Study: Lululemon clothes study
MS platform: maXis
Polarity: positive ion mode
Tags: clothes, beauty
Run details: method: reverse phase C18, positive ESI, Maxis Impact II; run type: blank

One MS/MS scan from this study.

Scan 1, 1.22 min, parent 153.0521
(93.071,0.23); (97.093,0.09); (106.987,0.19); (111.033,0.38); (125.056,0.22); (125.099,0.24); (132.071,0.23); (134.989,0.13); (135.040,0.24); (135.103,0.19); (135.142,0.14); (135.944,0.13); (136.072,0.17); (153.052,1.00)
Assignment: Neutral losses: CO to 125.056.
